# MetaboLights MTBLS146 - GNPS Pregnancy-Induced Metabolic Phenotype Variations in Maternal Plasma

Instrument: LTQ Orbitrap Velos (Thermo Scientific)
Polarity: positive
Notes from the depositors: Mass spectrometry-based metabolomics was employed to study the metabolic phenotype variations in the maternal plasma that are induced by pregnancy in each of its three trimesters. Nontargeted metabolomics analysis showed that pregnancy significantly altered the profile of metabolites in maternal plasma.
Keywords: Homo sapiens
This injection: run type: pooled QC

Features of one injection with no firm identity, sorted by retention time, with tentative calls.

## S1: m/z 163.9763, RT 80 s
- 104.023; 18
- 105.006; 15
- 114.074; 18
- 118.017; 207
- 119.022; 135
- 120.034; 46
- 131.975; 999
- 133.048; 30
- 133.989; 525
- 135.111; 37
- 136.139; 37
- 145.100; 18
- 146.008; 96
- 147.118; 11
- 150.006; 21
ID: Reads as inorganic or metal-containing ion. This scan alone may not settle the call. Estimated probability 0.76.

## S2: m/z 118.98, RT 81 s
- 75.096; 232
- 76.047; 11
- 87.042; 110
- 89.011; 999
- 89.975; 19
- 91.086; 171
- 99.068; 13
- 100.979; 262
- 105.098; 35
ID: Reads as inorganic or metal-containing ion. This scan alone may not settle the call. Estimated probability 0.78.

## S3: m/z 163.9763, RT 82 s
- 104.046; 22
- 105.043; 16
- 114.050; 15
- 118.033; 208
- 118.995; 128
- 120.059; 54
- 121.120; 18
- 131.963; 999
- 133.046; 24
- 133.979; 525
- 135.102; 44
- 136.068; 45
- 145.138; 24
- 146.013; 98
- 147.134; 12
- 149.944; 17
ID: Reads as inorganic or metal-containing ion. This scan alone may not settle the call. Estimated probability 0.78.

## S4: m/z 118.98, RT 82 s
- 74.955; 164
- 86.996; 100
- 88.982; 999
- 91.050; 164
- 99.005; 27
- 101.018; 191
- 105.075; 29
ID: Reads as inorganic or metal-containing ion. This scan alone may not settle the call. Estimated probability 0.78.

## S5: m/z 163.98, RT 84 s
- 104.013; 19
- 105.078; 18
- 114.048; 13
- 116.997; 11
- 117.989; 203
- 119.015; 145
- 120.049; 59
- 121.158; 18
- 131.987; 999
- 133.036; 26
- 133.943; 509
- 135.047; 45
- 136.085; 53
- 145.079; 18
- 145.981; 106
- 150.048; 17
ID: Reads as inorganic or metal-containing ion. This scan alone may not settle the call. Estimated probability 0.78.

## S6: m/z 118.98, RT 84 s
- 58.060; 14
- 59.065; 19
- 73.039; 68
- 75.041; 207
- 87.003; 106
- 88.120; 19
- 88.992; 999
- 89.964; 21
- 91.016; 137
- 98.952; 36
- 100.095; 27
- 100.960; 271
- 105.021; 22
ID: Reads as inorganic or metal-containing ion. This scan alone may not settle the call. Estimated probability 0.78.

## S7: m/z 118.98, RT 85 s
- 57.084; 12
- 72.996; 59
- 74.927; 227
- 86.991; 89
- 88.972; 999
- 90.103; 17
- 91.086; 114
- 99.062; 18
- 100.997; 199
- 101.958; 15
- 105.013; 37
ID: Reads as inorganic or metal-containing ion. This scan alone may not settle the call. Estimated probability 0.78.

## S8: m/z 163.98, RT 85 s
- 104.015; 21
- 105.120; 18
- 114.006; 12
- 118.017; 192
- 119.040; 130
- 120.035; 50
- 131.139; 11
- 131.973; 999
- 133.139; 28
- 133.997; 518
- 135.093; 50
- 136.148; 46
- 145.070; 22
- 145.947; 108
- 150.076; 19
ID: Reads as inorganic or metal-containing ion. This scan alone may not settle the call. Estimated probability 0.78.

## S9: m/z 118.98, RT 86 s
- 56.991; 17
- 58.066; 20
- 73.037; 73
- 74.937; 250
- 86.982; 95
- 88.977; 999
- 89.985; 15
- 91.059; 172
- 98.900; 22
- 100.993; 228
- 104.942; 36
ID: Reads as inorganic or metal-containing ion. This scan alone may not settle the call. Estimated probability 0.78.

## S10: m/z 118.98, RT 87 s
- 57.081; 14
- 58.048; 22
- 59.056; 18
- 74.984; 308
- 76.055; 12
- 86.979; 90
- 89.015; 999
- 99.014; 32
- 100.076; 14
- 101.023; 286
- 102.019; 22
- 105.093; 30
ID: Reads as inorganic or metal-containing ion. This scan alone may not settle the call. Estimated probability 0.78.

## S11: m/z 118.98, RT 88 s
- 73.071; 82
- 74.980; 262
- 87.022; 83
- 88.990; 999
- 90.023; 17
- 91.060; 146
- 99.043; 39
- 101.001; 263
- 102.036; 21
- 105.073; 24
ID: Reads as inorganic or metal-containing ion. This scan alone may not settle the call. Estimated probability 0.78.

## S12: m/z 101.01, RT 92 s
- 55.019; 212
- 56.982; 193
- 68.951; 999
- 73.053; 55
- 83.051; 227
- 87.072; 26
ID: Reads as inorganic or metal-containing ion. This scan alone may not settle the call. Estimated probability 0.78.

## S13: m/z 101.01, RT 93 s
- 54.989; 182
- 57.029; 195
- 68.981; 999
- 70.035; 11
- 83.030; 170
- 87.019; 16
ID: Reads as inorganic or metal-containing ion. This scan alone may not settle the call. Estimated probability 0.78.

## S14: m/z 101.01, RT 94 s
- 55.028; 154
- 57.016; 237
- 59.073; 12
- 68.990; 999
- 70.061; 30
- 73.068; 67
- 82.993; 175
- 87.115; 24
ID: Reads as inorganic or metal-containing ion. This scan alone may not settle the call. Estimated probability 0.78.

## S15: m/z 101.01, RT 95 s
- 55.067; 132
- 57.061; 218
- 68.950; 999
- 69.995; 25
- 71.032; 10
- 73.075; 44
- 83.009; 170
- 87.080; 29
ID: Reads as inorganic or metal-containing ion. This scan alone may not settle the call. Estimated probability 0.78.

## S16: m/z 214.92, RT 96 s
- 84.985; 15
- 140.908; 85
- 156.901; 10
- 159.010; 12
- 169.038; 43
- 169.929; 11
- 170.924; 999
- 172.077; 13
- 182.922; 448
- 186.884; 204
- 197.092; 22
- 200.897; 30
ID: Reads as inorganic or metal-containing ion. This scan alone may not settle the call. Estimated probability 0.78.

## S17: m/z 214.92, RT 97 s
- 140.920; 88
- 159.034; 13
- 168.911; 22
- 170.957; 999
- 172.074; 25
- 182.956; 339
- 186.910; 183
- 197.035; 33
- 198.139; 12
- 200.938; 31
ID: Reads as inorganic or metal-containing ion. This scan alone may not settle the call. Estimated probability 0.78.

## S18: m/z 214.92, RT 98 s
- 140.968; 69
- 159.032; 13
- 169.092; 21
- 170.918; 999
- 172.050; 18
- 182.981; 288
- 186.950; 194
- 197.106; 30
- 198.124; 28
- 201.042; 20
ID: Reads as inorganic or metal-containing ion. This scan alone may not settle the call. Estimated probability 0.78.

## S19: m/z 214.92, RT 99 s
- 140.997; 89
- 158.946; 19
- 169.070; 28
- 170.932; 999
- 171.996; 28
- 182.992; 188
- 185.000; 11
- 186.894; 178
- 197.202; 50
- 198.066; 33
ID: Reads as inorganic or metal-containing ion. This scan alone may not settle the call. Estimated probability 0.78.

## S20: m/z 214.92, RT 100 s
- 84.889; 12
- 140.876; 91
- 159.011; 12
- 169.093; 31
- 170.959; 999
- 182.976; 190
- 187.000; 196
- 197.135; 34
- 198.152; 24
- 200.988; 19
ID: Reads as inorganic or metal-containing ion. Estimated probability 0.80.

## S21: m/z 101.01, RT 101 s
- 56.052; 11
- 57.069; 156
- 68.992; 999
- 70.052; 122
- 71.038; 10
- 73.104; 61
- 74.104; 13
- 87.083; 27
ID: Reads as inorganic or metal-containing ion. This scan alone may not settle the call. Estimated probability 0.78.

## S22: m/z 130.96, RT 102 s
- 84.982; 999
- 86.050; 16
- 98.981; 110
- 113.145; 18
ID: Reads as inorganic or metal-containing ion. This scan alone may not settle the call. Estimated probability 0.78.

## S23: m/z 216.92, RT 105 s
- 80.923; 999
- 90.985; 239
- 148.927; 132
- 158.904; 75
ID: Reads as inorganic or metal-containing ion. This scan alone may not settle the call. Estimated probability 0.78.

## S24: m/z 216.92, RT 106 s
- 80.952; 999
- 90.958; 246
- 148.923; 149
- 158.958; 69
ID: Reads as inorganic or metal-containing ion. Estimated probability 0.80.

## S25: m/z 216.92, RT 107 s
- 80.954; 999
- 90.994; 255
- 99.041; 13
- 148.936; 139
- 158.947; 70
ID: Reads as inorganic or metal-containing ion. This scan alone may not settle the call. Estimated probability 0.78.
